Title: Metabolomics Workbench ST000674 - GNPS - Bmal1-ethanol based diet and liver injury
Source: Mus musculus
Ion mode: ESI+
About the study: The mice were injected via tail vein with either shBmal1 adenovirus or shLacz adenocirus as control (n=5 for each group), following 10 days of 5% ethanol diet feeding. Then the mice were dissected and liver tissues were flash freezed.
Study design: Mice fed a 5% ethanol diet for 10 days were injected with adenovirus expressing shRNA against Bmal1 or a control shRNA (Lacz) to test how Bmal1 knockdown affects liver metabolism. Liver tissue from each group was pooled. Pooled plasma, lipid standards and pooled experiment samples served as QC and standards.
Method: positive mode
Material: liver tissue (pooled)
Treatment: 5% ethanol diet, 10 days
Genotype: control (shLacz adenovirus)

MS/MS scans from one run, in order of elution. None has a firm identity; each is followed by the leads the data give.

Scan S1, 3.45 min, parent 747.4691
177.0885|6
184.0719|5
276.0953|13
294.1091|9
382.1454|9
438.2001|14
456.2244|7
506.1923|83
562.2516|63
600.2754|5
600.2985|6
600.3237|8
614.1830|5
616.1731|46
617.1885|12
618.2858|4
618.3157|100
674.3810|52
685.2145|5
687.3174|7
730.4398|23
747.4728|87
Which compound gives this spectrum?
Tentative formulas, best first: C43H63N4O7+ (71% of fragment height).

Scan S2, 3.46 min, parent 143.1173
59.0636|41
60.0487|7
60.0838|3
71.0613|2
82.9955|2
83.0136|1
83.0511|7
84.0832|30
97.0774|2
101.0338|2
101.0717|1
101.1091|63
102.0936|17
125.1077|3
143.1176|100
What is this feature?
Ion formula probably C7H15N2O+. The call may need more than this one scan.

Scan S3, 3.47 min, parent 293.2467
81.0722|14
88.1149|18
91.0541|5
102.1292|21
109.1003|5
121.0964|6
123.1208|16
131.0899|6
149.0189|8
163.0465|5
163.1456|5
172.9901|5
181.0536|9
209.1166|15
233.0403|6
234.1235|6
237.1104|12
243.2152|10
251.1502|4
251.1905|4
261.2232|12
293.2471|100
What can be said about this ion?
Ion formula probably C19H33O2+.

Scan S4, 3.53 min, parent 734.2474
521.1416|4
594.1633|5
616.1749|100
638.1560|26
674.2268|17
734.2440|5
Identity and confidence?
Tentative formulas, best first: C35H44NO14S+ (92% of fragment height). Mass differences fit C2H4O2 to 674.2268.

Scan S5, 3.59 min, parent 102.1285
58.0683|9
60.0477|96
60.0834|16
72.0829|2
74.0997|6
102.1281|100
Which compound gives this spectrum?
Ion formula probably C6H16N+.

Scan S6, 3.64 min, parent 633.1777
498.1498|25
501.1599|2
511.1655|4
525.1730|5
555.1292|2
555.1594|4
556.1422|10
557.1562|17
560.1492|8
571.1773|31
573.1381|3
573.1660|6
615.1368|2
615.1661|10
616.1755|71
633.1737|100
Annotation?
Tentative formulas, best first: C25H33N2O17+ (92% of fragment height). Mass differences fit H2O to 615.1661.

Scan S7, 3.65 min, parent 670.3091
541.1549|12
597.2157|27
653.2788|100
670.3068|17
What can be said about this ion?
Tentative formulas, best first: C32H48NO14+ (94% of fragment height).

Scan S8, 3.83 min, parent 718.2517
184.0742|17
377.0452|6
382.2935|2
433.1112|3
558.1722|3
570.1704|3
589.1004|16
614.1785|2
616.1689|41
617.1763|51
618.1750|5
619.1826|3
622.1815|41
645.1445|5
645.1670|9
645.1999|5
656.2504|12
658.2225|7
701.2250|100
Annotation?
Mass differences fit NH3 to 701.2250.

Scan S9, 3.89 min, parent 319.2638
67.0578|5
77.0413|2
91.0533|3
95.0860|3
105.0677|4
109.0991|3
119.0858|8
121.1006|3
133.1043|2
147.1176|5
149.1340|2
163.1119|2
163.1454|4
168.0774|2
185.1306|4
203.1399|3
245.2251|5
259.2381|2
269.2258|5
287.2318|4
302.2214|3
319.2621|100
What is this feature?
The ion is C21H35O2+.

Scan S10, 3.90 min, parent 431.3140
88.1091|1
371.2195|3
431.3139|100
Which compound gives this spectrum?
Ion formula probably C25H44NaO4+. This ion alone may not settle the call.

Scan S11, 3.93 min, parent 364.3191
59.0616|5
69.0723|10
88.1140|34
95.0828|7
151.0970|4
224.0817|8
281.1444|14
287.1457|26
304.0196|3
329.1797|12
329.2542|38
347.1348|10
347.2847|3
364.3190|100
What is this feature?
The ion is C21H43NNaO2+. This ion alone may not settle the call.

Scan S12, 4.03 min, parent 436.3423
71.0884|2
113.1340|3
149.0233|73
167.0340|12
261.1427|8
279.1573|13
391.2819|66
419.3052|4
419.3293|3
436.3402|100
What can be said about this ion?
Ion formula probably C26H46NO4+. The call may need more than this one scan.

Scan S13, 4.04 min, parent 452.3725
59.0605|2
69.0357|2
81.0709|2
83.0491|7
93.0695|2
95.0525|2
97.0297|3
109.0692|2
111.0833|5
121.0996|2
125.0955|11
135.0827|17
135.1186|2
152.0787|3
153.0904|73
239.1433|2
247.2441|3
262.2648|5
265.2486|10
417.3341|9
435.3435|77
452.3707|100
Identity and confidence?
Ion formula probably C27H50NO4+.

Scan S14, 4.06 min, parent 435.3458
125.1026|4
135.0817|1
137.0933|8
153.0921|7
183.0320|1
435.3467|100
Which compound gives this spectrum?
Ion formula probably C27H47O4+. This ion alone may not settle the call.

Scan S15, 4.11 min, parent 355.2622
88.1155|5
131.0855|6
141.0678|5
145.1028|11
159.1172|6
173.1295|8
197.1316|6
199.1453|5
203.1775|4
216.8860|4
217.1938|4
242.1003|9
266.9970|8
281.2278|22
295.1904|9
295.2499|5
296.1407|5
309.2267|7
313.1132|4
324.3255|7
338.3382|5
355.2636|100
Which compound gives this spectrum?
Ion formula probably C24H35O2+.
